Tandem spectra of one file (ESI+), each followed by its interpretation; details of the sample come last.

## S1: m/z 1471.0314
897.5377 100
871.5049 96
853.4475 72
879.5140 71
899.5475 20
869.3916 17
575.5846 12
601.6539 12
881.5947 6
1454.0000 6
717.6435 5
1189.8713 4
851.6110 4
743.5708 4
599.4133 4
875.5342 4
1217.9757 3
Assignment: Tentative composition C81H150NO17P2+. Much of the strong signal is not assigned to this ion. It comes off at 3996 s.

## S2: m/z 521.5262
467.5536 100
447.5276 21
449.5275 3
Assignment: Tentative composition C35H69O2+. This ion alone may not settle the call. Much of the strong signal is not assigned to this ion. It comes off at 4002 s.

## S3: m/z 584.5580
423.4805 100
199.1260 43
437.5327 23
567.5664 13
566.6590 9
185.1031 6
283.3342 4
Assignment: Tentative composition C36H74NO4+. (p = 0.75). It comes off at 4008 s.

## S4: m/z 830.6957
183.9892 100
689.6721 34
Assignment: Tentative composition C48H97NO7P+. A better scan would help confirm this. It comes off at 4011 s.

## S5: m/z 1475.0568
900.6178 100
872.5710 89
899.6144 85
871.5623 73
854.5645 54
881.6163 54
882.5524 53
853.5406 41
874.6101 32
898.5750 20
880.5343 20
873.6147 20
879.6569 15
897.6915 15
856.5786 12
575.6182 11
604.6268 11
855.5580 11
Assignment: Tentative composition C81H152NO17P2+. What was isolated is the M+2 isotope of that ion. It comes off at 4011 s.

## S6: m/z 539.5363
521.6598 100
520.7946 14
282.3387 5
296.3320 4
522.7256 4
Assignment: Likely inorganic or metal-containing ion. (p = 0.65). It comes off at 4012 s.

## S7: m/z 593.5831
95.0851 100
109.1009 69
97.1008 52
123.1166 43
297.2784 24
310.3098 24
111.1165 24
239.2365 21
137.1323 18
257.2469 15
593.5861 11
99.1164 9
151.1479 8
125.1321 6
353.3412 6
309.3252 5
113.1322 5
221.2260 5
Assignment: Tentative composition C39H77O3+. A better scan would help confirm this. (p = 0.71). It comes off at 4013 s.
Annotated peaks: m/z 593.5861 C39H77O3+ precursor | m/z 353.3412 C23H45O2+ | m/z 297.2784 C19H37O2+ | m/z 257.2469 C16H33O2+ | m/z 239.2365 C16H31O+ | m/z 221.2260 C16H29+ | m/z 151.1479 C11H19+ | m/z 137.1323 C10H17+ | m/z 125.1321 C9H17+ | m/z 123.1166 C9H15+ | m/z 113.1322 C8H17+ | m/z 111.1165 C8H15+ | m/z 109.1009 C8H13+ | m/z 99.1164 C7H15+ | m/z 97.1008 C7H13+ | m/z 95.0851 C7H11+

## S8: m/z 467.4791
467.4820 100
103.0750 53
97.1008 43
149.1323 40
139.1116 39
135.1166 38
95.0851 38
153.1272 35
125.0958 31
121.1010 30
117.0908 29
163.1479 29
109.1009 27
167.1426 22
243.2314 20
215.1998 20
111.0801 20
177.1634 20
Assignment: Ion C31H63O2+, likely [M+H]+ of C31H62O2; structure open. Class: Fatty Acyls. (p = 0.76). It comes off at 4013 s.
Chance of each structure for C31H62O2 [M+H]+: Methyl triacontanoate, CCCCCCCCCCCCCCCCCCCCCCCCCCCCCC(=O)OC, p=12% | something else, p=88%
Annotated peaks: m/z 467.4820 C31H63O2+ precursor | m/z 243.2314 C15H31O2+ | m/z 215.1998 C13H27O2+ | m/z 177.1634 C13H21+ | m/z 167.1426 C11H19O+ | m/z 163.1479 C12H19+ | m/z 153.1272 C10H17O+ | m/z 149.1323 C11H17+ | m/z 139.1116 C9H15O+ | m/z 135.1166 C10H15+ | m/z 125.0958 C8H13O+ | m/z 121.1010 C9H13+ | m/z 117.0908 C6H13O2+ | m/z 111.0801 C7H11O+ | m/z 109.1009 C8H13+ | m/z 103.0750 C5H11O2+ | m/z 97.1008 C7H13+ | m/z 95.0851 C7H11+

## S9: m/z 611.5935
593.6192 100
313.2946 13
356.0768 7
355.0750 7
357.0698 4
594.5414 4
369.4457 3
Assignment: Tentative composition C39H79O4+. A better scan would help confirm this. Much of the strong signal is not assigned to this ion. It comes off at 4016 s.

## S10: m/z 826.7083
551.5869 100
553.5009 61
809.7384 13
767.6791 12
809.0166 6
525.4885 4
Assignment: Composition C49H96NO8+; not identified further. A better scan would help confirm this. It comes off at 4017 s.

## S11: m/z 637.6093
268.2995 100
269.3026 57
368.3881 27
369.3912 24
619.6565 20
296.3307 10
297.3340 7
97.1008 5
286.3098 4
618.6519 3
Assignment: Likely inorganic or metal-containing ion. A better scan would help confirm this. (p = 0.78). It comes off at 4018 s.

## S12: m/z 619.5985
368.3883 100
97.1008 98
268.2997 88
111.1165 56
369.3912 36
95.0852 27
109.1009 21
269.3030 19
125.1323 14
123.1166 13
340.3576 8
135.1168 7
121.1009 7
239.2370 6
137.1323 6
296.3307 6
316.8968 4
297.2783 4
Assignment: Fragments with one fitting formula: 137.1323 C10H17+, 135.1168 C10H15+, 125.1323 C9H17+, 123.1166 C9H15+, 121.1009 C9H13+, 111.1165 C8H15+, 109.1009 C8H13+, 97.1008 C7H13+, 95.0852 C7H11+. It comes off at 4018 s.

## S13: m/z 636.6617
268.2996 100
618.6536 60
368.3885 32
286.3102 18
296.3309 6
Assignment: [M+H]+ of C42H85NO2; a weak lead is N-[(2S,3R)-3-hydroxyoctadecan-2-yl]tetracosanamide, CCCCCCCCCCCCCCCCCCCCCCCC(=O)NC(C)C(O)CCCCCCCCCCCCCCC or something close to it. (p = 0.53). It comes off at 4020 s.
Chance of each structure for C42H85NO2 [M+H]+: N-[(2S,3R)-3-hydroxyoctadecan-2-yl]tetracosanamide, CCCCCCCCCCCCCCCCCCCCCCCC(=O)NC(C)C(O)CCCCCCCCCCCCCCC, p=53% | N-(1-hydroxyoctadecan-2-yl)tetracosanamide, CCCCCCCCCCCCCCCCCCCCCCCC(=O)NC(CO)CCCCCCCCCCCCCCCC, p=5% | something else, p=42%
Annotated peaks: m/z 618.6536 C42H84NO+ loss of H2O | m/z 368.3885 C24H50NO+ | m/z 296.3309 C20H42N+ | m/z 286.3102 C18H40NO+ | m/z 268.2996 C18H38N+

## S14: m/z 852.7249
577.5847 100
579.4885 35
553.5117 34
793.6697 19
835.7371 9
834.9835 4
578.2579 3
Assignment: Tentative composition C51H98NO8+. A better scan would help confirm this. It comes off at 4021 s.

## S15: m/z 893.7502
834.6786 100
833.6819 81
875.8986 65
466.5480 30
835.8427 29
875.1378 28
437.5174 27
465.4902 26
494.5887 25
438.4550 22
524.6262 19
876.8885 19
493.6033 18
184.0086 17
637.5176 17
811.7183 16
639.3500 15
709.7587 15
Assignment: Tentative composition C53H101N2O8+. This ion alone may not settle the call. It comes off at 4022 s.

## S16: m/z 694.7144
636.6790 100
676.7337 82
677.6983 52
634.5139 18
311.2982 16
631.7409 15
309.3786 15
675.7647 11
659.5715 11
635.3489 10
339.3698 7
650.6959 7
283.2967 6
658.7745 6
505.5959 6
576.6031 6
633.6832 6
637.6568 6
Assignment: Likely inorganic or metal-containing ion. (p = 0.65). It comes off at 4024 s.

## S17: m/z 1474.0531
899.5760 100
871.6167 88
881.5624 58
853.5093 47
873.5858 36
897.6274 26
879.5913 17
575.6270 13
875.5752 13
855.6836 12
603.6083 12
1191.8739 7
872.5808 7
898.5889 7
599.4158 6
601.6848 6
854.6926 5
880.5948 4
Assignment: Tentative composition C81H152NO17P2+. What was isolated is the M+1 isotope of that ion. It comes off at 4026 s.

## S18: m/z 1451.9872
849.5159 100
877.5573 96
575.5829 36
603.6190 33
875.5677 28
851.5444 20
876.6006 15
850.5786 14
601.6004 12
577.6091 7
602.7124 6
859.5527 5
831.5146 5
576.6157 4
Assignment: Tentative composition C79H146NaO17P2+. A better scan would help confirm this. Much of the strong signal is not assigned to this ion. It comes off at 4031 s.

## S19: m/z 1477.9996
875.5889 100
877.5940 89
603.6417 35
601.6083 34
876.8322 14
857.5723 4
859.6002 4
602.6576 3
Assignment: Tentative composition C81H148NaO17P2+. A better scan would help confirm this. Much of the strong signal is not assigned to this ion. It comes off at 4034 s.

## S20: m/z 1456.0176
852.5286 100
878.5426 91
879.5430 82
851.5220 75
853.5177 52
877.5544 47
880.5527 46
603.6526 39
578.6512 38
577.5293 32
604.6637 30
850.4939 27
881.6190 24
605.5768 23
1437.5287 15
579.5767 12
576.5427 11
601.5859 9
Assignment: Tentative composition C81H149O17P2+. This ion alone may not settle the call. Much of the strong signal is not assigned to this ion. It comes off at 4035 s.

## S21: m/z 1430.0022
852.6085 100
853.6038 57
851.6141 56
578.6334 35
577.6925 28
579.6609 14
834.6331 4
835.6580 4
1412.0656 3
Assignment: Tentative composition C79H147O17P2+. This ion alone may not settle the call. Much of the strong signal is not assigned to this ion. It comes off at 4036 s.

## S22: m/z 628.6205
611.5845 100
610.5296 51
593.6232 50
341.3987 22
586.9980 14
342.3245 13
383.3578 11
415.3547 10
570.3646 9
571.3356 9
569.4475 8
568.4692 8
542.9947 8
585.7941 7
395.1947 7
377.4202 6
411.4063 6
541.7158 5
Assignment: Tentative composition C39H82NO4+. It comes off at 4037 s.

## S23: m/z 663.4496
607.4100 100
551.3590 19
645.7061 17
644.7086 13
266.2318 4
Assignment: Composition C42H64O4P+; not identified further. A better scan would help confirm this. It comes off at 4039 s.

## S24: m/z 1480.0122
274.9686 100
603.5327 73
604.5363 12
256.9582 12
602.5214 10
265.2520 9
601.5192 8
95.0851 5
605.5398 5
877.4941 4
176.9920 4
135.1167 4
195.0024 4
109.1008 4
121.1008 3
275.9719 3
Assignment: Ion C81H150NaO17P2+, likely [M+Na]+ of C81H150O17P2; structure open. Class: Glycerophospholipids. (p = 0.74). It comes off at 4045 s.
Annotated peaks: m/z 274.9686 C3H10NaO9P2+ | m/z 265.2520 C18H33O+ | m/z 256.9582 C3H8NaO8P2+ | m/z 176.9920 C3H7NaO5P+ | m/z 95.0851 C7H11+

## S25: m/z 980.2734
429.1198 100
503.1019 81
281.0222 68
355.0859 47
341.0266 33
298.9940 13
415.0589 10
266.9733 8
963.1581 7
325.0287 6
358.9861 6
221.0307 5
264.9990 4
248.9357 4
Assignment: Likely siloxane background ion. A better scan would help confirm this. (p = 0.93). It comes off at 4051 s.

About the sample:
Species: Homo sapiens
Instrument: LTQ Orbitrap Velos
Method: lipidomics, positive mode
Time: 3 hours
Material: Calu-3 2B4 cells
Treatment: mock infection
Title: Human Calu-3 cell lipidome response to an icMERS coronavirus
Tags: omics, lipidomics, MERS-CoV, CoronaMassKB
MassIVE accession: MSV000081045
